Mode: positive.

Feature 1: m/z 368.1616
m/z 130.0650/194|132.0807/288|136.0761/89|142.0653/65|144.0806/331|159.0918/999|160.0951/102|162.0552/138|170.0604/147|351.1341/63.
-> [M+H]+ of C20H21N3O4; probably Tryptophyltyrosine, NC(Cc1c[nH]c2ccccc12)C(=O)NC(Cc1ccc(O)cc1)C(=O)O or a near isomer. Class: Carboxylic acids and derivatives. (p = 0.70). Retention 195 s.
Candidates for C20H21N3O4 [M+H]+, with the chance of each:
  Tryptophyltyrosine, NC(Cc1c[nH]c2ccccc12)C(=O)NC(Cc1ccc(O)cc1)C(=O)O 70%
  YW dipeptide, NC(Cc1ccc(O)cc1)C(=O)NC(Cc1c[nH]c2ccccc12)C(=O)O 4%
  other 26%
Peak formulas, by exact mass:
  130.0650 = C9H8N+
  132.0807 = C9H10N+
  136.0761 = C8H10NO+
  142.0653 = C10H8N+
  144.0806 = C10H10N+
  159.0918 = C10H11N2+
  162.0552 = C9H8NO2+
  170.0604 = C11H8NO+
  351.1341 = C20H19N2O4+ (loss of NH3)

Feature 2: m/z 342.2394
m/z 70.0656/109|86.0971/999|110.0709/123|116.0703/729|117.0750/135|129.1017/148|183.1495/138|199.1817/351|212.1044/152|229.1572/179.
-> Tentatively Ile-Ile-Pro, CCC(C)C(N)C(=O)NC(C(=O)N1CCCC1C(=O)O)C(C)CC or a related isomer (C17H31N3O4, [M+H]+). (p = 0.52). Retention 197 s.
Candidates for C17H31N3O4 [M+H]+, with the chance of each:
  Ile-Ile-Pro, CCC(C)C(N)C(=O)NC(C(=O)N1CCCC1C(=O)O)C(C)CC 24%
  Ile-Leu-Pro, CCC(C)C(N)C(=O)NC(CC(C)C)C(=O)N1CCCC1C(=O)O 8%
  Leu-Ile-Pro, CCC(C)C(NC(=O)C(N)CC(C)C)C(=O)N1CCCC1C(=O)O 5%
  Leu-Leu-Pro, CC(C)CC(N)C(=O)NC(CC(C)C)C(=O)N1CCCC1C(=O)O 5%
  other 58%
Peak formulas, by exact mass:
  70.0656 = C4H8N+
  86.0971 = C5H12N+
  110.0709 = C5H8N3+
  116.0703 = C5H10NO2+
  129.1017 = C6H13N2O+
  183.1495 = C10H19N2O+
  199.1817 = C11H23N2O+

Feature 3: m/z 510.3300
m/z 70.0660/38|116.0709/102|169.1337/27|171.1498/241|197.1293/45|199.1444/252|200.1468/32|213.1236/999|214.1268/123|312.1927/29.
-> [M+H]+ of C25H43N5O6; probably CC(C)C(N)C(=O)NC(C(=O)NC(C(=O)N1CCCC1C(=O)N1CCCC1C(=O)O)C(C)C)C(C)C or a near isomer. (p = 0.78). Retention 198 s.
Candidates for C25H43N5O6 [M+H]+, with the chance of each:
  CC(C)C(N)C(=O)NC(C(=O)NC(C(=O)N1CCCC1C(=O)N1CCCC1C(=O)O)C(C)C)C(C)C 78%
  other 22%
Peak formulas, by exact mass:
  116.0709 = C5H10NO2+
  171.1498 = C9H19N2O+
  197.1293 = C10H17N2O2+
  199.1444 = C10H19N2O2+
  213.1236 = C10H17N2O3+

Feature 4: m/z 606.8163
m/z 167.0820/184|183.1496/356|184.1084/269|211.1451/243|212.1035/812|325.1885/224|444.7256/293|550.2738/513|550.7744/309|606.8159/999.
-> No confident formula. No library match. Retention 199 s.

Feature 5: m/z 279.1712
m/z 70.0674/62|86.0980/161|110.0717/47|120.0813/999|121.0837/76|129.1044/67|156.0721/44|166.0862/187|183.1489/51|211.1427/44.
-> Tentatively H-Phe-Leu-OH, CC(C)CC(NC(=O)C(N)Cc1ccccc1)C(=O)O or a related isomer (C15H22N2O3, [M+H]+). Class: Carboxylic acids and derivatives. (p = 0.52). Retention 200 s.
Peak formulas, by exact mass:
  86.0980 = C5H12N+
  120.0813 = C8H10N+
  166.0862 = C9H12NO2+
  183.1489 = C10H19N2O+ (loss of C5H4O2)
  211.1427 = C11H19N2O2+ (loss of C4H4O)

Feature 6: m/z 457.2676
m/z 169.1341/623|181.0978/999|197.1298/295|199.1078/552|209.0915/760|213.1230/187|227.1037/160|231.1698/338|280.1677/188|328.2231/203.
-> Ion C21H37N4O7+, likely [M+H]+ of C21H36N4O7; structure open. A better scan would help confirm this. (p = 0.93). Retention 204 s.
Candidates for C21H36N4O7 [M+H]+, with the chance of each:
  CC(C)CC(NC(=O)C(NC(=O)C1CCCN1C(=O)C(N)CCC(=O)O)C(C)C)C(=O)O (in silico) 6%
  CCC(C)C(NC(=O)C(NC(=O)C1CCCN1C(=O)C(N)CCC(=O)O)C(C)C)C(=O)O (in silico) 4%
  other 90%
Peak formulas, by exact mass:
  169.1341 = C9H17N2O+
  181.0978 = C9H13N2O2+
  197.1298 = C10H17N2O2+
  199.1078 = C9H15N2O3+
  209.0915 = C10H13N2O3+
  213.1230 = C10H17N2O3+
  227.1037 = C10H15N2O4+
  231.1698 = C11H23N2O3+
  328.2231 = C16H30N3O4+

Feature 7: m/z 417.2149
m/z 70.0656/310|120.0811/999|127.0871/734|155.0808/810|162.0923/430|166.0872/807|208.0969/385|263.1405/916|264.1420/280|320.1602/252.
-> Tentative composition C21H29N4O5+. (p = 0.56). Retention 205 s.
Peak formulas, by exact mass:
  70.0656 = C4H8N+
  120.0811 = C8H10N+
  127.0871 = C6H11N2O+
  155.0808 = C7H11N2O2+
  162.0923 = C10H12NO+
  166.0872 = C9H12NO2+
  208.0969 = C11H14NO3+
  320.1602 = C16H22N3O4+ (loss of C5H7NO)

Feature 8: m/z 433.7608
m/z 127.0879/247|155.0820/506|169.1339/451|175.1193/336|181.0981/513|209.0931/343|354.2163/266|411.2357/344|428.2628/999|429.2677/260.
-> No confident formula. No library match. Retention 208 s.

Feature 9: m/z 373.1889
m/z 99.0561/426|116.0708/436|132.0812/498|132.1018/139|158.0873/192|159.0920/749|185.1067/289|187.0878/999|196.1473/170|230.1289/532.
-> [M+H]+ of C19H24N4O4; probably CC(N)C(=O)NC(Cc1c[nH]c2ccccc12)C(=O)N1CCCC1C(=O)O or a near isomer. Class: Carboxylic acids and derivatives. (p = 0.73). Retention 209 s.
Candidates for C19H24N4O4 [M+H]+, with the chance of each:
  CC(N)C(=O)NC(Cc1c[nH]c2ccccc12)C(=O)N1CCCC1C(=O)O 73%
  CC(NC(=O)C(N)Cc1c[nH]c2ccccc12)C(=O)N1CCCC1C(=O)O 4%
  other 23%
Peak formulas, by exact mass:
  99.0561 = C4H7N2O+
  116.0708 = C5H10NO2+
  132.0812 = C9H10N+
  132.1018 = C6H14NO2+
  159.0920 = C10H11N2+
  185.1067 = C12H13N2+
  187.0878 = C11H11N2O+
  230.1289 = C13H16N3O+

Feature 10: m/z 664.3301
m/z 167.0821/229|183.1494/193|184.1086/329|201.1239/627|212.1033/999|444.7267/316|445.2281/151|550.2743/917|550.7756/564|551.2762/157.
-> Tentative composition C28H47N7NaO10+. This ion alone may not settle the call. (p = 0.54). Retention 211 s.
Peak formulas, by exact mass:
  183.1494 = C10H19N2O+

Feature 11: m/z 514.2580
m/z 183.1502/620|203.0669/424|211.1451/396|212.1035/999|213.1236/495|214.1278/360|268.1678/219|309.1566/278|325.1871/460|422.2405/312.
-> No confident formula. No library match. Retention 211 s.

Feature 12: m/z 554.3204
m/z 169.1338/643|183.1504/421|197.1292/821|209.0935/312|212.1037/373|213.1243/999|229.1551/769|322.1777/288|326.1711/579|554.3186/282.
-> No confident formula. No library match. Retention 212 s.

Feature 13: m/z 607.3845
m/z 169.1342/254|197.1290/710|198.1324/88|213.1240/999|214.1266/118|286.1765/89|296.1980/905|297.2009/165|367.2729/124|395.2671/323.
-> Tentatively CC(C)C(NC(=O)C1CCCN1)C(=O)NC(C(=O)NC(C(=O)N1CCCC1C(=O)N1CCCC1C(=O)O)C(C)C)C(C)C or a related isomer (C30H50N6O7, [M+H]+). Class: Polypeptides. (p = 0.64). Retention 216 s.
Candidates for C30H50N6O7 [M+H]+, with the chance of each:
  CC(C)C(NC(=O)C1CCCN1)C(=O)NC(C(=O)NC(C(=O)N1CCCC1C(=O)N1CCCC1C(=O)O)C(C)C)C(C)C 64%
  CC(C)C(N)C(=O)N1CCCC1C(=O)NC(C(=O)NC(C(=O)N1CCCC1C(=O)N1CCCC1C(=O)O)C(C)C)C(C)C (in silico) 4%
  other 32%
Peak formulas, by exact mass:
  169.1342 = C9H17N2O+
  197.1290 = C10H17N2O2+
  213.1240 = C10H17N2O3+

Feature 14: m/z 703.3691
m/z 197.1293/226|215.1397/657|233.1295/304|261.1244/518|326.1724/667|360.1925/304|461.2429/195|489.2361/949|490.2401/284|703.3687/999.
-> Candidate ion formulas, none certain: C39H51N4O8+, score 0.11. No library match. Retention 217 s.

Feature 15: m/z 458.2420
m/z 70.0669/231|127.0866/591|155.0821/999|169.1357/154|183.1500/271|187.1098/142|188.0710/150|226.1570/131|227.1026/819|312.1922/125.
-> Fragments with one fitting formula: 70.0669 C4H8N+. Often a marker: 70.0669 (proline immonium); isomers are possible. Candidate ion formulas, none certain: C28H32N3O3+, score 0.09. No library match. Retention 223 s.

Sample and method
Source given for the study: food metagenome
Mass spectrometer: maXis
Study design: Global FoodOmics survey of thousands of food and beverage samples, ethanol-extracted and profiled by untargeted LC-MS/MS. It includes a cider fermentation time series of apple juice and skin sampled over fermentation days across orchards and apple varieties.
Material: food
Extract: ethanol-water
Method: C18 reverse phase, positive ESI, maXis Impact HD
Study: GFOP - Food - Plate1-26;28
